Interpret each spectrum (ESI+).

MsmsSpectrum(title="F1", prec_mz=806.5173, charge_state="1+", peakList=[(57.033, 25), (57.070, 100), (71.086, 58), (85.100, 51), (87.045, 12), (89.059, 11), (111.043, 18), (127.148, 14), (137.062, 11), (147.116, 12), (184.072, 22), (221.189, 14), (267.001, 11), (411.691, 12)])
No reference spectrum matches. No formula scored well. Small ions: 147.116 C11H15+, 127.148 C9H19+, 89.059 C4H9O2+, 87.045 C4H7O2+, 85.100 C6H13+, 71.086 C5H11+, 57.070 C4H9+, 57.033 C3H5O+. RT = 897 s

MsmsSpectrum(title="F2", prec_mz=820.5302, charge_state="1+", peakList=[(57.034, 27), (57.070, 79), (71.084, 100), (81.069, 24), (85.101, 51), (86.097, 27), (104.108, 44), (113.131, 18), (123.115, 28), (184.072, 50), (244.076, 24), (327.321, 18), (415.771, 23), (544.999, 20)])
Tentative composition C42H79NO12P+. A better scan would help confirm this. RT = 897 s

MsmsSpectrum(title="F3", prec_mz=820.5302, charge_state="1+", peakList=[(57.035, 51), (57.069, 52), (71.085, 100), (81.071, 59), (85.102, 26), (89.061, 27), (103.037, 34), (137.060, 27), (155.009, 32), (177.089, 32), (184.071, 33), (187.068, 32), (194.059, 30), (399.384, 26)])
Tentatively the lipid PS 36:2;O2 (C42H78NO12P, [M+H]+). A better scan would help confirm this. RT = 897 s.
Peak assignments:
399.384 C25H51O3+
194.059 C13H8NO+
155.009 C3H8O5P+
137.060 C8H9O2+
85.102 C6H13+
81.071 C6H9+
71.085 C5H11+
57.069 C4H9+

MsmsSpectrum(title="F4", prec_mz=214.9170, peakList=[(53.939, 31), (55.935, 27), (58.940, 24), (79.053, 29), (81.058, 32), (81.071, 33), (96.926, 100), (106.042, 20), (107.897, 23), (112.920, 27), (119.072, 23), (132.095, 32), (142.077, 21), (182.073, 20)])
Reads as inorganic or metal-containing ion. A better scan would help confirm this. RT = 898 s

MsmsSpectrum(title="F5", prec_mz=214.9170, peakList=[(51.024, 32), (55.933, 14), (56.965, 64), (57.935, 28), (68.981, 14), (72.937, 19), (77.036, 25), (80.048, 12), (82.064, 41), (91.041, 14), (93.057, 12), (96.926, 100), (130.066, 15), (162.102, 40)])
Reads as inorganic or metal-containing ion. A better scan would help confirm this. RT = 898 s

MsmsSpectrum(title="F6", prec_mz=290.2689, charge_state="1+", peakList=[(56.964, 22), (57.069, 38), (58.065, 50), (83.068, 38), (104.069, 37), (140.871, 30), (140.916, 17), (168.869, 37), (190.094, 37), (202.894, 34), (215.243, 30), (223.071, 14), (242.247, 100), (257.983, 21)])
Ion formula C16H36NO3+; adduct and structure open. Some main peaks are unassigned, so the spectrum may be mixed. RT = 898 s

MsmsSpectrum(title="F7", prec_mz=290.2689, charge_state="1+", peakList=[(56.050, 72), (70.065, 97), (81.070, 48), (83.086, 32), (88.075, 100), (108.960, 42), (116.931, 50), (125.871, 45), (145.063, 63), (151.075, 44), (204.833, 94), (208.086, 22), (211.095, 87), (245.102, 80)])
Tentative composition C16H36NO3+. Some main peaks are unassigned, so the spectrum may be mixed. RT = 898 s

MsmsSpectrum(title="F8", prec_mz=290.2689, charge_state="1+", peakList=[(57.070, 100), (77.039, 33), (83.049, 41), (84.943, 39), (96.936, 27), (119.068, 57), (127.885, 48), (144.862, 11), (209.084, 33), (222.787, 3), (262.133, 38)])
Tentative composition C16H36NO3+. Some main peaks are unassigned, so the spectrum may be mixed. RT = 898 s

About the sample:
Organism: Tunicata
Acquired on: 6545 Q-TOF LC/MS
Preparation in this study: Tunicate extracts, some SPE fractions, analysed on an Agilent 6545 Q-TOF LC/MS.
Material: tunicate
Method: Agilent 6545 Q-TOF LC/MS
Data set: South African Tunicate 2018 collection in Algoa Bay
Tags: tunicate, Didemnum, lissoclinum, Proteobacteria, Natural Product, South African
